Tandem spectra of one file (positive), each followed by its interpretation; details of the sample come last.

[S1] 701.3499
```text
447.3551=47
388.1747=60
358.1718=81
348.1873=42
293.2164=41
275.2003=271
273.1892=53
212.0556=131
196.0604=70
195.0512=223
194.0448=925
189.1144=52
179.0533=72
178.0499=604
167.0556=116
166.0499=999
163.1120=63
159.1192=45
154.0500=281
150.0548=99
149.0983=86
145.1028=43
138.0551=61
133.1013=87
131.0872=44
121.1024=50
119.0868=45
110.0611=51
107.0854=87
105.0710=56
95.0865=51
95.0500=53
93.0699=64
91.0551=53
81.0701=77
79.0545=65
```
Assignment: Tentative formulas, best first: C40H47F2N4O5+ (score 0.55, explains 100%). Top candidate: [M+H]+ of C40H46F2N4O5. Assuming C40H47F2N4O5+: fragments: 273.1892 C13H23F2N4+, 212.0556 C9H10NO5+, 150.0548 C8H8NO2+, 149.0983 C7H14FO2+, 145.1028 C8H14FO+, 131.0872 C7H12FO+, 119.0868 C6H12FO+, 110.0611 C3H9FNO2+, 107.0854 C8H11+, 105.0710 C5H10FO+, 95.0865 C7H11+, 93.0699 C7H9+, 81.0701 C6H9+. Elutes at 230 s.

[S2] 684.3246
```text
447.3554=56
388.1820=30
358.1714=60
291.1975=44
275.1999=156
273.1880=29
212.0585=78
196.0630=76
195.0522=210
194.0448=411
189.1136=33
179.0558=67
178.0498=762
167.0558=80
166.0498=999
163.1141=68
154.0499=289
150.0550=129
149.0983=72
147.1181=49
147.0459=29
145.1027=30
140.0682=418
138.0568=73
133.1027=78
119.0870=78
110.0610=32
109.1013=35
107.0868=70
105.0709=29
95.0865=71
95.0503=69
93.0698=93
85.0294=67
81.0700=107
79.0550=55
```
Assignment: Low-mass fragments fit 95.0865 C7H11+, 93.0698 C7H9+, 85.0294 C4H5O2+, 81.0700 C6H9+, 79.0550 C6H7+. Elutes at 230 s.

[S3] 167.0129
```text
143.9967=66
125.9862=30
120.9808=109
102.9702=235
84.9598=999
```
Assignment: Probably not a sample metabolite as such: calcium adduct ion, CaC5H7N2O2+. (p = 0.89). Elutes at 231 s.

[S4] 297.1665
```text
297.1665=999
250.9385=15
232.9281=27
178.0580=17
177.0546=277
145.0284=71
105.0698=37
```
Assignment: Reads as inorganic or metal-containing ion. A better scan would help confirm this. (p = 0.75). Elutes at 232 s.

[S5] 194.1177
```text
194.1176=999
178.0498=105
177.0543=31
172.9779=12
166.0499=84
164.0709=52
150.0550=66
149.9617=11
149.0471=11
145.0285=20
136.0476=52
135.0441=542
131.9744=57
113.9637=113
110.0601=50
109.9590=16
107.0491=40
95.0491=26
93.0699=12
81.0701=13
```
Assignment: Likely formula C11H15NO2 ([M+H]+, ion C11H16NO2+). (p = 0.73). Elutes at 235 s.
Fragment ions: 95.0491 = C6H7O+ (loss of C5H9NO); 107.0491 = C7H7O+ (loss of C4H9NO); 110.0601 = C6H8NO+ (loss of C5H8O); 135.0441 = C8H7O2+ (loss of C3H9N); 150.0550 = C8H8NO2+ (loss of C3H8); 164.0709 = C9H10NO2+ (loss of C2H6); 194.1176 = C11H16NO2+ precursor

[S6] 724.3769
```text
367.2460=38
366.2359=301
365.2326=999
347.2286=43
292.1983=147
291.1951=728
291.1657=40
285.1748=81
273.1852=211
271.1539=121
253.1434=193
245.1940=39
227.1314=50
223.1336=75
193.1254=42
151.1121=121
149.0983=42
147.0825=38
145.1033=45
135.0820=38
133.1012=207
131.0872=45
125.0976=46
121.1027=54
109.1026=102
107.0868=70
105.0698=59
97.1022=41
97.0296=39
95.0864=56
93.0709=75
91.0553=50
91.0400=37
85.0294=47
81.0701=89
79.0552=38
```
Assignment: Best ion formula, uncertain: C33H58NO16+. Another ion of the same compound would help confirm this. (p = 0.71). Elutes at 237 s.
Fragment ions: 81.0701 = C6H9+; 85.0294 = C4H5O2+; 91.0553 = C7H7+; 95.0864 = C7H11+; 97.1022 = C7H13+; 105.0698 = C8H9+; 151.1121 = C10H15O+; 223.1336 = C13H19O3+; 253.1434 = C14H21O4+; 271.1539 = C14H23O5+; 273.1852 = C18H25O2+; 291.1951 = C18H27O3+; 365.2326 = C21H33O5+

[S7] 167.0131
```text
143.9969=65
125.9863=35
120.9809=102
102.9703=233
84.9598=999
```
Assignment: Reads as inorganic or metal-containing ion. (p = 0.80). Elutes at 237 s.

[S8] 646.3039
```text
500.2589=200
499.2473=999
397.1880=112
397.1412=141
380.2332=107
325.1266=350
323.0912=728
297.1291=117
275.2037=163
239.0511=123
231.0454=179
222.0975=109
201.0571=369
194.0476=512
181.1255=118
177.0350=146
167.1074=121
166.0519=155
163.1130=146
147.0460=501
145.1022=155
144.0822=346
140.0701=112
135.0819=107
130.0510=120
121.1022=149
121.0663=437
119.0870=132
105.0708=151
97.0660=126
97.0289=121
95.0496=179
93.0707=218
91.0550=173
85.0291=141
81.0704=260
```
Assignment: Low-mass fragments fit 145.1022 C11H13+, 105.0708 C8H9+, 97.0289 C5H5O2+, 95.0496 C6H7O+, 93.0707 C7H9+, 91.0550 C7H7+, 85.0291 C4H5O2+, 81.0704 C6H9+. Elutes at 238 s.

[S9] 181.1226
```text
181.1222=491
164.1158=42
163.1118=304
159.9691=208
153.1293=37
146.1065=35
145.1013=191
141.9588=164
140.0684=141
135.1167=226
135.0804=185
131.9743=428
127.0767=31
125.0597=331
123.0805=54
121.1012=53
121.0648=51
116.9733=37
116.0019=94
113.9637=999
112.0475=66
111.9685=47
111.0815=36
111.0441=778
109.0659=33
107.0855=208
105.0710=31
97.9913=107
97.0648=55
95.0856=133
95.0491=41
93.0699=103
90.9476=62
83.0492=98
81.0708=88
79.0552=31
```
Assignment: Likely formula C11H16O2 ([M+H]+, ion C11H17O2+). (p = 0.76). Elutes at 240 s.
Fragment ions: 81.0708 = C6H9+; 83.0492 = C5H7O+ (loss of C6H10O); 93.0699 = C7H9+ (loss of C4H8O2); 95.0491 = C6H7O+ (loss of C5H10O); 95.0856 = C7H11+ (loss of C4H6O2); 97.0648 = C6H9O+ (loss of C5H8O); 107.0855 = C8H11+ (loss of C3H6O2); 111.0441 = C6H7O2+ (loss of C5H10); 121.0648 = C8H9O+ (loss of C3H8O); 123.0805 = C8H11O+ (loss of C3H6O); 125.0597 = C7H9O2+ (loss of C4H8); 135.0804 = C9H11O+ (loss of C2H6O); 135.1167 = C10H15+ (loss of CH2O2); 145.1013 = C11H13+ (loss of 2 H2O); 163.1118 = C11H15O+ (loss of H2O); 181.1222 = C11H17O2+ precursor

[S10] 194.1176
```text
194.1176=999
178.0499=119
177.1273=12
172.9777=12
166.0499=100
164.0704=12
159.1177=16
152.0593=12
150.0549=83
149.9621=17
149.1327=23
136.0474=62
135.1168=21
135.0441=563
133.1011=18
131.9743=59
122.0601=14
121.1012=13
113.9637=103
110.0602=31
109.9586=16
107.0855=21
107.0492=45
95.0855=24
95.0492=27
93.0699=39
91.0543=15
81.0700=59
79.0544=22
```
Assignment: Likely formula C11H15NO2 ([M+H]+, ion C11H16NO2+). (p = 0.72). Elutes at 241 s.
Fragment ions: 81.0700 = C6H9+; 93.0699 = C7H9+; 95.0492 = C6H7O+ (loss of C5H9NO); 95.0855 = C7H11+ (loss of C4H5NO2); 107.0492 = C7H7O+ (loss of C4H9NO); 110.0602 = C6H8NO+ (loss of C5H8O); 135.0441 = C8H7O2+ (loss of C3H9N); 150.0549 = C8H8NO2+ (loss of C3H8); 194.1176 = C11H16NO2+ precursor

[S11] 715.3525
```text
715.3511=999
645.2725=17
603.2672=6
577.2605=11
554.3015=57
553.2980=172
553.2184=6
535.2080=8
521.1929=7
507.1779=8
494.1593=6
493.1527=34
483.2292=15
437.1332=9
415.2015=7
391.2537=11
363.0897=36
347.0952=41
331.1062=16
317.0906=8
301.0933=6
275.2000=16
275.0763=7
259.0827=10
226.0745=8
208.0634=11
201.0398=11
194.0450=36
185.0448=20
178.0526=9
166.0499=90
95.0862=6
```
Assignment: Likely formula C33H56O15 ([M+Na]+, ion C33H56NaO15+). A better scan would help confirm this. (p = 0.82). Elutes at 243 s.
Fragment ions: 185.0448 = C8H9O5+; 201.0398 = C8H9O6+; 259.0827 = C11H15O7+; 275.0763 = C11H15O8+; 275.2000 = C18H27O2+; 363.0897 = C12H20NaO11+; 553.2980 = C27H46NaO10+; 577.2605 = C30H41O11+; 645.2725 = C28H46NaO15+ (loss of C5H10); 715.3511 = C33H56NaO15+ precursor

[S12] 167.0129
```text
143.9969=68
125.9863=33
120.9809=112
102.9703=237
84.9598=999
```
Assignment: Reads as inorganic or metal-containing ion. (p = 0.80). Elutes at 243 s.

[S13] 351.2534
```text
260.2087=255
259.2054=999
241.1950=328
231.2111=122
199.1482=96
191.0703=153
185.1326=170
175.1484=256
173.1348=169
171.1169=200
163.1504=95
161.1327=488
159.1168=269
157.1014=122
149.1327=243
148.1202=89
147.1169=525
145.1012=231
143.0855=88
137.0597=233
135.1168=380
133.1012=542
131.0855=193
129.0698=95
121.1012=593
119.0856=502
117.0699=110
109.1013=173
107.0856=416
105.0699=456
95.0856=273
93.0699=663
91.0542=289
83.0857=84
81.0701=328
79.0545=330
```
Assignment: Likely formula C21H34O4 ([M+H]+, ion C21H35O4+). (p = 0.92). Elutes at 244 s.
Fragment ions: 79.0545 = C6H7+; 81.0701 = C6H9+; 83.0857 = C6H11+; 91.0542 = C7H7+; 93.0699 = C7H9+; 95.0856 = C7H11+; 105.0699 = C8H9+; 107.0856 = C8H11+; 109.1013 = C8H13+; 117.0699 = C9H9+; 119.0856 = C9H11+; 129.0698 = C10H9+; 131.0855 = C10H11+; 135.1168 = C10H15+; 137.0597 = C8H9O2+; 143.0855 = C11H11+; 145.1012 = C11H13+; 147.1169 = C11H15+; 149.1327 = C11H17+; 157.1014 = C12H13+; 159.1168 = C12H15+; 161.1327 = C12H17+; 171.1169 = C13H15+; 175.1484 = C13H19+; 185.1326 = C14H17+; 191.0703 = C11H11O3+; 231.2111 = C17H27+; 241.1950 = C18H25+; 259.2054 = C18H27O+ (loss of C3H8O3)

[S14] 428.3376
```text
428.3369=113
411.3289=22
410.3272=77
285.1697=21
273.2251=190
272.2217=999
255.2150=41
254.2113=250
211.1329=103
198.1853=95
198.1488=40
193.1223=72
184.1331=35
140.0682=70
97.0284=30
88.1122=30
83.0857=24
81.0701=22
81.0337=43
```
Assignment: Best ion formula, uncertain: C24H46NO5+. A better scan would help confirm this. (p = 0.83). Elutes at 246 s.
Fragment ions: 81.0337 = C5H5O+; 193.1223 = C12H17O2+; 198.1488 = C11H20NO2+; 198.1853 = C12H24NO+; 211.1329 = C12H19O3+; 254.2113 = C15H28NO2+; 272.2217 = C15H30NO3+; 410.3272 = C24H44NO4+ (loss of H2O); 428.3369 = C24H46NO5+ precursor

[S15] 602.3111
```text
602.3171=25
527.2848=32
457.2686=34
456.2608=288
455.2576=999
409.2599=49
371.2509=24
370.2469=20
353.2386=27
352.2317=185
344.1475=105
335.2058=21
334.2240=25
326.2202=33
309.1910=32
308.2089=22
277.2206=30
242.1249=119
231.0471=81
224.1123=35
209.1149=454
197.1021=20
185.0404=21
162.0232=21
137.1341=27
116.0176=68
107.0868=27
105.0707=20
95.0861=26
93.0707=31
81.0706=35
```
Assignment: Best ion formula, uncertain: C28H48N3O9S+. Another ion of the same compound would help confirm this. (p = 0.54). Elutes at 247 s.
Fragment ions: 209.1149 = C10H15N3O2+•; 242.1249 = C8H20NO7+; 344.1475 = C11H26N3O7S+; 455.2576 = C23H39N2O5S+; 602.3171 = C28H48N3O9S+ precursor

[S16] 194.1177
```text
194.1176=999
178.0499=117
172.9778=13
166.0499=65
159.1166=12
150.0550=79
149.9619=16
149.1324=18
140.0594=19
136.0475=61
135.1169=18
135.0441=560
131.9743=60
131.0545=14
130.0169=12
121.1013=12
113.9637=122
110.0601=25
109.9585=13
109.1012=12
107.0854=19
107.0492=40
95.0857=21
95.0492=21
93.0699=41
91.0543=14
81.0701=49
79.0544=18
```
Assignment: Likely formula C11H15NO2 ([M+H]+, ion C11H16NO2+). (p = 0.72). Elutes at 247 s.
Fragment ions: 81.0701 = C6H9+; 93.0699 = C7H9+; 107.0492 = C7H7O+ (loss of C4H9NO); 110.0601 = C6H8NO+ (loss of C5H8O); 135.0441 = C8H7O2+ (loss of C3H9N); 150.0550 = C8H8NO2+ (loss of C3H8); 194.1176 = C11H16NO2+ precursor

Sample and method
Sample origin: Zea mays with Bacillus subtilis
Instrument: Q-Exactive
Preparation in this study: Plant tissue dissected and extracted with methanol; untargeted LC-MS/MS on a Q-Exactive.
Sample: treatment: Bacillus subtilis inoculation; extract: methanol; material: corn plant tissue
Study: Corn-Bacillus Interaction V
Keywords: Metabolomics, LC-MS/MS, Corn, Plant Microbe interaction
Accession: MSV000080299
